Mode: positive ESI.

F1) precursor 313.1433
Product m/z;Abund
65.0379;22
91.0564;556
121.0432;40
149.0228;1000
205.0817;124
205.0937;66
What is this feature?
[M+H]+ of C19H20O4; probably Benzyl butyl phthalate, CCCCOC(=O)c1ccccc1C(=O)OCc1ccccc1 or a near isomer. Likely class: Benzene and substituted derivatives. A better scan would help confirm this. Confidence 0.80. Eluted at 313 s.
Annotated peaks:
  149.0228 C8H5O3+ (C11H16O lost)
Candidates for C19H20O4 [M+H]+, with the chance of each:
  Benzyl butyl phthalate, CCCCOC(=O)c1ccccc1C(=O)OCc1ccccc1 80%
  other 20%

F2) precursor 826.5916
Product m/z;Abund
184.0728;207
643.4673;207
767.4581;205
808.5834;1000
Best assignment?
A weak lead: PC 38:4;O, C46H84NO9P, [M+H]+. A better scan would help confirm this. Confidence 0.59. Eluted at 325 s.
Annotated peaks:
  808.5834 C46H83NO8P+ (H2O lost)
  643.4673 C36H68O7P+ (C10H17NO2 lost)
  184.0728 C5H15NO4P+

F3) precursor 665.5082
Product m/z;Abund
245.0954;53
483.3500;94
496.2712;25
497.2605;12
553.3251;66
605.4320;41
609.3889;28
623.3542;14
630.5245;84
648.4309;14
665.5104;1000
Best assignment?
Composition C41H70NaO5+; not identified further. This ion alone may not settle the call. Eluted at 456 s.

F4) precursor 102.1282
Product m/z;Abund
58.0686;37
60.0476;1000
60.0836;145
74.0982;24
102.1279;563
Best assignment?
Best ion formula, uncertain: C6H16N+. Much of the strong signal is not assigned to this ion. Eluted at 458 s.

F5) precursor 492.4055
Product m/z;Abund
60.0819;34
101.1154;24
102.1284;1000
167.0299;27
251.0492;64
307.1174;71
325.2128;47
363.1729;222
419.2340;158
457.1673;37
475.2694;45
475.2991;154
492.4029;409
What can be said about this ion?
Small ions: 102.1284 C6H16N+. Formula candidates: C30H54NO4+ (33% of fragment height). Eluted at 486 s.

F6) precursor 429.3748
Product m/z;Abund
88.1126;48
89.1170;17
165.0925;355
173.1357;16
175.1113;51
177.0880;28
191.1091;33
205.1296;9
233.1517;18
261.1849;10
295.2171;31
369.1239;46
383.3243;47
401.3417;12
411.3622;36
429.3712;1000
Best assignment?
Best ion formula, uncertain: C29H49O2+. A better scan would help confirm this. Eluted at 526 s.

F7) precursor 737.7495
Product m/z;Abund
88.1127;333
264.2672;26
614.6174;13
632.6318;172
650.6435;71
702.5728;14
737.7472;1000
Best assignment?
Small ions: 88.1127 C5H14N+. Formula candidates: C47H97N2O3+ (49% of fragment height). Eluted at 535 s.

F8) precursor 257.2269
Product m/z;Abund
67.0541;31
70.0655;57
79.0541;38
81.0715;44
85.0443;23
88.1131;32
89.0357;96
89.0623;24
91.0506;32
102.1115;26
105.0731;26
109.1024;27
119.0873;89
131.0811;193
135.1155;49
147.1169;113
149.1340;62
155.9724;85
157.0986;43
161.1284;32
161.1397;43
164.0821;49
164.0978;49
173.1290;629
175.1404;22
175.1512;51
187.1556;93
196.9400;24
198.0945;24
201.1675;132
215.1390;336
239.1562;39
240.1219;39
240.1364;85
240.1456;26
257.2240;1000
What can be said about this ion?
Small ions: 147.1169 C11H15+, 79.0541 C6H7+. Eluted at 662 s.

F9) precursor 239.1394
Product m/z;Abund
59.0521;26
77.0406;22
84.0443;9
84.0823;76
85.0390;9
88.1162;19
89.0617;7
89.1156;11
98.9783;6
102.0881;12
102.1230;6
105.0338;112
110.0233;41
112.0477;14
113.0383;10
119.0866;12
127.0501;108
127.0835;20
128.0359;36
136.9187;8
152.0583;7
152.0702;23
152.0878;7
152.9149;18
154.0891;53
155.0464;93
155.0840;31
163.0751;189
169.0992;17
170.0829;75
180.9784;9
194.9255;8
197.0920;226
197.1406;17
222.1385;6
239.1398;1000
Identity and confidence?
Best ion formula, uncertain: C12H19N2O3+. The call may need more than this one scan. Confidence 0.65. Eluted at 1074 s.
Annotated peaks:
  239.1398 C12H19N2O3+ precursor
  197.0920 C9H13N2O3+ (C3H6 lost)
  163.0751 C10H11O2+ (C2H8N2O lost)
  152.0702 C8H10NO2+ (C4H9NO lost)
  127.0501 C5H7N2O2+ (C7H12O lost)
  119.0866 C9H11+ (C3H8N2O3 lost)
  113.0383 C9H5+ (C3H14N2O3 lost)
  110.0233 C5H4NO2+ (C7H15NO lost)
  105.0338 C7H5O+ (C5H14N2O2 lost)
Candidates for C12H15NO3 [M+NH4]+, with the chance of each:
  Carbofuran, CNC(=O)Oc1cccc2c1OC(C)(C)C2 22%
  other 78%

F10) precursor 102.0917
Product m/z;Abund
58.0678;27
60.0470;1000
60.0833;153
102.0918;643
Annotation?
Best ion formula, uncertain: C5H12NO+. Eluted at 1076 s.

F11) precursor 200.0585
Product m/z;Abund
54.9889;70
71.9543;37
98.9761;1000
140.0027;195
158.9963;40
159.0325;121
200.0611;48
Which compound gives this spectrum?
Probably not a sample metabolite as such: calcium adduct ion, CaC7H14NO3+. Confidence 0.58. Eluted at 1083 s.

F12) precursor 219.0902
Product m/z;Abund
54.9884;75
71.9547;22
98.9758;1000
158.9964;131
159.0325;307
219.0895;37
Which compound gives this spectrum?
Reads as metal adduct ion. Confidence 0.71. Eluted at 1095 s.

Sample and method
Source given for the study: Homo sapiens
Data set: Metabolomics Workbench ST000708 - GNPS - Metabolic effects of weight reduction of very low energy diet vs dietary counseling
Keywords: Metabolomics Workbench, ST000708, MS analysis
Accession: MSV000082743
